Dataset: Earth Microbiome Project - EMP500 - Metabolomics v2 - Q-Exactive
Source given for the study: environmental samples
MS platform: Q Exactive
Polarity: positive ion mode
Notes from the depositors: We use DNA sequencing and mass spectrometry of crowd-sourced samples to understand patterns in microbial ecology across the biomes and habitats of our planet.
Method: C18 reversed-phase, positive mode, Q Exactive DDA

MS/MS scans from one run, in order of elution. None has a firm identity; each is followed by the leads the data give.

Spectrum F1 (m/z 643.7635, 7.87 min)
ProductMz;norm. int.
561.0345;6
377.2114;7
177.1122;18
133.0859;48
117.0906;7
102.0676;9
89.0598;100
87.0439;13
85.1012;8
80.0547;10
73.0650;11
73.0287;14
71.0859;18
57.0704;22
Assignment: Low-mass fragments fit 133.0859 C6H13O3+, 117.0906 C6H13O2+, 89.0598 C4H9O2+, 87.0439 C4H7O2+, 85.1012 C6H13+, 73.0650 C4H9O+, 73.0287 C3H5O2+, 71.0859 C5H11+.

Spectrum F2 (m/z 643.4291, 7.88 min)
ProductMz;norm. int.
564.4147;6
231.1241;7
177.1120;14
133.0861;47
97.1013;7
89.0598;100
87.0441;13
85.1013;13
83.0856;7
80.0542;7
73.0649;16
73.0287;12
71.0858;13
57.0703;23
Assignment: Low-mass fragments fit 133.0861 C6H13O3+, 97.1013 C7H13+, 89.0598 C4H9O2+, 87.0441 C4H7O2+, 85.1013 C6H13+, 83.0856 C6H11+, 73.0649 C4H9O+, 73.0287 C3H5O2+, 71.0858 C5H11+, 57.0703 C4H9+.

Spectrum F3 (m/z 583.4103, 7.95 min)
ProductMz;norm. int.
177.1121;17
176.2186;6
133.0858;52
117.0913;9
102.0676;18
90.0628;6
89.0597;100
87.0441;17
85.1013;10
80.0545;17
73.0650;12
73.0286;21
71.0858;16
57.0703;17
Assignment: Low-mass fragments fit 133.0858 C6H13O3+, 117.0913 C6H13O2+, 89.0597 C4H9O2+, 87.0441 C4H7O2+, 85.1013 C6H13+, 73.0650 C4H9O+, 73.0286 C3H5O2+, 71.0858 C5H11+, 57.0703 C4H9+.

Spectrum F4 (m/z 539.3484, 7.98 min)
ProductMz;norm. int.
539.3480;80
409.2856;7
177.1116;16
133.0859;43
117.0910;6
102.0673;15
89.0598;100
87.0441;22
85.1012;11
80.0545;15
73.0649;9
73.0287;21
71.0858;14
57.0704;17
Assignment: Low-mass fragments fit 133.0859 C6H13O3+, 117.0910 C6H13O2+, 89.0598 C4H9O2+, 87.0441 C4H7O2+, 85.1012 C6H13+, 73.0649 C4H9O+, 73.0287 C3H5O2+, 71.0858 C5H11+.

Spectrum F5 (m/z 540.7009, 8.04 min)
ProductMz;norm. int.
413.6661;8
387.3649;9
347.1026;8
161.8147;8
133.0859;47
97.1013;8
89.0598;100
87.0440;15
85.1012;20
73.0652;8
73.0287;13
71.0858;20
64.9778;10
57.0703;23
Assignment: Low-mass fragments fit 133.0859 C6H13O3+, 97.1013 C7H13+, 89.0598 C4H9O2+, 87.0440 C4H7O2+, 85.1012 C6H13+, 73.0652 C4H9O+, 73.0287 C3H5O2+, 71.0858 C5H11+, 57.0703 C4H9+.

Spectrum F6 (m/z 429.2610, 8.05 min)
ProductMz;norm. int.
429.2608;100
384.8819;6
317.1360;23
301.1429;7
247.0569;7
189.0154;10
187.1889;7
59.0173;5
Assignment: Tentative composition C24H38NaO5+. Estimated probability 0.83.
Fragment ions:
429.2608 = C24H38NaO5+ precursor
317.1360 = C16H22NaO5+
247.0569 = C11H12NaO5+
189.0154 = C8H6NaO4+

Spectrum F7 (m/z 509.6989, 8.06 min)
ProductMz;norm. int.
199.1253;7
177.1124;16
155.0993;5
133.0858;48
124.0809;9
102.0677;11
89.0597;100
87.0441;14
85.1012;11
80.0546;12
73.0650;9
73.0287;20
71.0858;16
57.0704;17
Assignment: Low-mass fragments fit 133.0858 C6H13O3+, 89.0597 C4H9O2+, 87.0441 C4H7O2+, 85.1012 C6H13+, 73.0650 C4H9O+, 73.0287 C3H5O2+, 71.0858 C5H11+.

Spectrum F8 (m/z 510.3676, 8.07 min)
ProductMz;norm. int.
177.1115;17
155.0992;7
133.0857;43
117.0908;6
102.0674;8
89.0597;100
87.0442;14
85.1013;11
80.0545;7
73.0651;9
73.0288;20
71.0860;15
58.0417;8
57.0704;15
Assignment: Low-mass fragments fit 133.0857 C6H13O3+, 117.0908 C6H13O2+, 89.0597 C4H9O2+, 87.0442 C4H7O2+, 85.1013 C6H13+, 73.0651 C4H9O+, 73.0288 C3H5O2+, 71.0860 C5H11+.

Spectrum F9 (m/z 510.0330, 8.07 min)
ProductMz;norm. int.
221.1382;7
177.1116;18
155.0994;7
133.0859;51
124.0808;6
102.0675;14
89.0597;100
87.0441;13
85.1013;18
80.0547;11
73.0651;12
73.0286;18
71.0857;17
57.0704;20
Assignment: Low-mass fragments fit 133.0859 C6H13O3+, 89.0597 C4H9O2+, 87.0441 C4H7O2+, 85.1013 C6H13+, 73.0651 C4H9O+, 73.0286 C3H5O2+, 71.0857 C5H11+.

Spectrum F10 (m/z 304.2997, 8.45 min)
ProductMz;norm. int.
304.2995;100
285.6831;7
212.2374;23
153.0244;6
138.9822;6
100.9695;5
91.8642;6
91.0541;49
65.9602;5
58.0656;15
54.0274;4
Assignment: [M]+ of C21H38N; a weak lead is Benzododecinium, CCCCCCCCCCCC[N+](C)(C)Cc1ccccc1 or something close to it. The call may need more than this one scan. Estimated probability 0.60.
Fragment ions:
304.2995 = C21H38N+ precursor
212.2374 = C14H30N+
91.0541 = C7H7+
58.0656 = C3H8N+
Ranked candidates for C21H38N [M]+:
Benzododecinium, CCCCCCCCCCCC[N+](C)(C)Cc1ccccc1 (0.60)
not listed (0.40)

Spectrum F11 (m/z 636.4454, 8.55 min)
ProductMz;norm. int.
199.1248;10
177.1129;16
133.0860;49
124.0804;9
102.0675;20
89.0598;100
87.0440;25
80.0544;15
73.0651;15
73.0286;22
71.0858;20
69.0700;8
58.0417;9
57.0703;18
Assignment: Ranked ion formulas (unconfirmed): C36H62NO8+ (score 0.09, explains 72%). Low-mass fragments fit 133.0860 C6H13O3+, 89.0598 C4H9O2+, 87.0440 C4H7O2+, 73.0651 C4H9O+, 73.0286 C3H5O2+, 71.0858 C5H11+, 69.0700 C5H9+, 57.0703 C4H9+.

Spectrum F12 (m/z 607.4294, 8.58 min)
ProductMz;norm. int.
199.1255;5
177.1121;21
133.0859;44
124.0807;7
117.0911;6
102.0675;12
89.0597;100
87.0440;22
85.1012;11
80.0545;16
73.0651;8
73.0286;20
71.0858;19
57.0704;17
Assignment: Low-mass fragments fit 133.0859 C6H13O3+, 117.0911 C6H13O2+, 89.0597 C4H9O2+, 87.0440 C4H7O2+, 85.1012 C6H13+, 73.0651 C4H9O+, 73.0286 C3H5O2+, 71.0858 C5H11+.

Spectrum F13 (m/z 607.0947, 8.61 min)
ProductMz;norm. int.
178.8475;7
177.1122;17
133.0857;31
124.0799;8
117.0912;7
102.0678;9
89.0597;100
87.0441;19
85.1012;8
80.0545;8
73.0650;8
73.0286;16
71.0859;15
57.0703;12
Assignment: Ranked ion formulas (unconfirmed): C23H27O17S+ (score 0.35, explains 71%). Low-mass fragments fit 133.0857 C6H13O3+, 117.0912 C6H13O2+, 89.0597 C4H9O2+, 87.0441 C4H7O2+, 85.1012 C6H13+, 73.0650 C4H9O+, 73.0286 C3H5O2+, 71.0859 C5H11+, 57.0703 C4H9+.

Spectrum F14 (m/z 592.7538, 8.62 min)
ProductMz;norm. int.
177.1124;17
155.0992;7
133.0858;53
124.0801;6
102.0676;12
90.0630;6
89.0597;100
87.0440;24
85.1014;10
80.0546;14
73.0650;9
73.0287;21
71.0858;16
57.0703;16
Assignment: Low-mass fragments fit 133.0858 C6H13O3+, 89.0597 C4H9O2+, 87.0440 C4H7O2+, 85.1014 C6H13+, 73.0650 C4H9O+, 73.0287 C3H5O2+, 71.0858 C5H11+, 57.0703 C4H9+.

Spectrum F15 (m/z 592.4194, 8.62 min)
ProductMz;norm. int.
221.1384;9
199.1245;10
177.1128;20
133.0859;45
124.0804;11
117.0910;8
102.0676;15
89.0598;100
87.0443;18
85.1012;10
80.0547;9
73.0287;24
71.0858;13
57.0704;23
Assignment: Ranked ion formulas (unconfirmed): C34H58NO7+ (score 0.13, explains 66%). Low-mass fragments fit 133.0859 C6H13O3+, 117.0910 C6H13O2+, 89.0598 C4H9O2+, 87.0443 C4H7O2+, 85.1012 C6H13+, 73.0287 C3H5O2+, 71.0858 C5H11+.

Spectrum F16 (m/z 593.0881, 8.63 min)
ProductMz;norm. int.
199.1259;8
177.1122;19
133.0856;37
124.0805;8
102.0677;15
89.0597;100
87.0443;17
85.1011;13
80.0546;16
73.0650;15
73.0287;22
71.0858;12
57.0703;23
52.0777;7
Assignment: Low-mass fragments fit 133.0856 C6H13O3+, 89.0597 C4H9O2+, 87.0443 C4H7O2+, 85.1011 C6H13+, 73.0650 C4H9O+, 73.0287 C3H5O2+, 71.0858 C5H11+.

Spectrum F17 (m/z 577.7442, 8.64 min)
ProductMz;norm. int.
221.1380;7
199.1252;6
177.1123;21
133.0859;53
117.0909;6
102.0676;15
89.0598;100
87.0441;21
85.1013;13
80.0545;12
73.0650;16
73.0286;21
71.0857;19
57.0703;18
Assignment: Low-mass fragments fit 133.0859 C6H13O3+, 117.0909 C6H13O2+, 89.0598 C4H9O2+, 87.0441 C4H7O2+, 85.1013 C6H13+, 73.0650 C4H9O+, 73.0286 C3H5O2+, 71.0857 C5H11+, 57.0703 C4H9+.

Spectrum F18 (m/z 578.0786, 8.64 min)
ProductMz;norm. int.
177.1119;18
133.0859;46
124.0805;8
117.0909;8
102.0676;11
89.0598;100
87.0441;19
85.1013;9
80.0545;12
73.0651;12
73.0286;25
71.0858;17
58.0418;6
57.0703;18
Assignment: Ranked ion formulas (unconfirmed): C16H26N3O16P2+ (score 0.26, explains 85%). Low-mass fragments fit 133.0859 C6H13O3+, 117.0909 C6H13O2+, 89.0598 C4H9O2+, 87.0441 C4H7O2+, 85.1013 C6H13+, 73.0651 C4H9O+, 73.0286 C3H5O2+, 71.0858 C5H11+, 57.0703 C4H9+.

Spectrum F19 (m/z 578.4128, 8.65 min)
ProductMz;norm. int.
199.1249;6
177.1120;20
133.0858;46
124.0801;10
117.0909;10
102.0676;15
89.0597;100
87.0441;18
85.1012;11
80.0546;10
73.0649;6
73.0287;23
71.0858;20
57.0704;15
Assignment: Low-mass fragments fit 133.0858 C6H13O3+, 117.0909 C6H13O2+, 89.0597 C4H9O2+, 87.0441 C4H7O2+, 85.1012 C6H13+, 73.0649 C4H9O+, 73.0287 C3H5O2+, 71.0858 C5H11+.

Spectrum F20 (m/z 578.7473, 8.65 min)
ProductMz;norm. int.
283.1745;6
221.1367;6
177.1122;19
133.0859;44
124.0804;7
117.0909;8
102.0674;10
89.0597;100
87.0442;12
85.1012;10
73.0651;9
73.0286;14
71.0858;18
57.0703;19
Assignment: Low-mass fragments fit 133.0859 C6H13O3+, 117.0909 C6H13O2+, 89.0597 C4H9O2+, 87.0442 C4H7O2+, 85.1012 C6H13+, 73.0651 C4H9O+, 73.0286 C3H5O2+, 71.0858 C5H11+, 57.0703 C4H9+.

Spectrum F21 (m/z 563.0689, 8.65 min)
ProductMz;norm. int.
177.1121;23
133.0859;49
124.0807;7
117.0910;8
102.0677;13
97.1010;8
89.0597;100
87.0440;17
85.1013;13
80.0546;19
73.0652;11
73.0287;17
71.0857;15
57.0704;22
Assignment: Low-mass fragments fit 133.0859 C6H13O3+, 117.0910 C6H13O2+, 97.1010 C7H13+, 89.0597 C4H9O2+, 87.0440 C4H7O2+, 85.1013 C6H13+, 73.0652 C4H9O+, 73.0287 C3H5O2+, 71.0857 C5H11+.

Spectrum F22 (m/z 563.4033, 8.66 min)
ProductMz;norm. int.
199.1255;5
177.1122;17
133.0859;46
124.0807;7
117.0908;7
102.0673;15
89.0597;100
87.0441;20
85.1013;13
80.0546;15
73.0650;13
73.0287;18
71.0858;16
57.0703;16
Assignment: Low-mass fragments fit 133.0859 C6H13O3+, 117.0908 C6H13O2+, 89.0597 C4H9O2+, 87.0441 C4H7O2+, 85.1013 C6H13+, 73.0650 C4H9O+, 73.0287 C3H5O2+, 71.0858 C5H11+, 57.0703 C4H9+.

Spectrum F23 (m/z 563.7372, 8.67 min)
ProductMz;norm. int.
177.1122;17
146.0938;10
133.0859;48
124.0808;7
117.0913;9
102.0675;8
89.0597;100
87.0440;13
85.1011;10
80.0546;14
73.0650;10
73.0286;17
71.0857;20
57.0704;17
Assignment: Low-mass fragments fit 133.0859 C6H13O3+, 117.0913 C6H13O2+, 89.0597 C4H9O2+, 87.0440 C4H7O2+, 85.1011 C6H13+, 73.0650 C4H9O+, 73.0286 C3H5O2+, 71.0857 C5H11+.

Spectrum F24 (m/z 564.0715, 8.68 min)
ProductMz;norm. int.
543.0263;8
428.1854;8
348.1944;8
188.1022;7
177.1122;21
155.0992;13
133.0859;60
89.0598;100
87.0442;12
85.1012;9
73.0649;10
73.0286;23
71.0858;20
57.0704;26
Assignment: Low-mass fragments fit 133.0859 C6H13O3+, 89.0598 C4H9O2+, 87.0442 C4H7O2+, 85.1012 C6H13+, 73.0649 C4H9O+, 73.0286 C3H5O2+, 71.0858 C5H11+.

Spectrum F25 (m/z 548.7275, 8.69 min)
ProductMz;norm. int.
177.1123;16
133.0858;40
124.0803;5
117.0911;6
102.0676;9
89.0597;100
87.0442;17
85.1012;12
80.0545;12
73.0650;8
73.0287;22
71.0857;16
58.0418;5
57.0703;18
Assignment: Low-mass fragments fit 133.0858 C6H13O3+, 117.0911 C6H13O2+, 89.0597 C4H9O2+, 87.0442 C4H7O2+, 85.1012 C6H13+, 73.0650 C4H9O+, 73.0287 C3H5O2+, 71.0857 C5H11+.

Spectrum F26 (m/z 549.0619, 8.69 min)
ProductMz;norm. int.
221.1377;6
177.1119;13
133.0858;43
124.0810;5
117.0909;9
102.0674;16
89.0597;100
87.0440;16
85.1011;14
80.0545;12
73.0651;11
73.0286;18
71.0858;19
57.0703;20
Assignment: Ranked ion formulas (unconfirmed): C14H23N4O15P2+ (score 0.12, explains 89%). Low-mass fragments fit 133.0858 C6H13O3+, 117.0909 C6H13O2+, 89.0597 C4H9O2+, 87.0440 C4H7O2+, 85.1011 C6H13+, 73.0651 C4H9O+, 73.0286 C3H5O2+, 71.0858 C5H11+, 57.0703 C4H9+.

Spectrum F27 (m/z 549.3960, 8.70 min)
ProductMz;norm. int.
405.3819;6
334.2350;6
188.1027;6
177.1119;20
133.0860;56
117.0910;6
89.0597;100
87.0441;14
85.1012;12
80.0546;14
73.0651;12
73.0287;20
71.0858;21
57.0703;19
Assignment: Low-mass fragments fit 133.0860 C6H13O3+, 117.0910 C6H13O2+, 89.0597 C4H9O2+, 87.0441 C4H7O2+, 85.1012 C6H13+, 73.0651 C4H9O+, 73.0287 C3H5O2+, 71.0858 C5H11+, 57.0703 C4H9+.

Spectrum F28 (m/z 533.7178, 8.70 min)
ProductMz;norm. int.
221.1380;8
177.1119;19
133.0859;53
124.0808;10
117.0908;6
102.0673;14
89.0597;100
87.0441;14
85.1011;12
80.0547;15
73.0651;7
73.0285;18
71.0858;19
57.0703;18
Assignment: Low-mass fragments fit 133.0859 C6H13O3+, 117.0908 C6H13O2+, 89.0597 C4H9O2+, 87.0441 C4H7O2+, 85.1011 C6H13+, 73.0651 C4H9O+, 73.0285 C3H5O2+, 71.0858 C5H11+.

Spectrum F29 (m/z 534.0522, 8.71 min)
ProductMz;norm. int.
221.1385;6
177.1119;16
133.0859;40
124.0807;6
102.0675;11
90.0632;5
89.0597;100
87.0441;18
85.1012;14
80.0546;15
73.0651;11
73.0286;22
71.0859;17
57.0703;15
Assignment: Low-mass fragments fit 133.0859 C6H13O3+, 89.0597 C4H9O2+, 87.0441 C4H7O2+, 85.1012 C6H13+, 73.0651 C4H9O+, 73.0286 C3H5O2+, 71.0859 C5H11+, 57.0703 C4H9+.
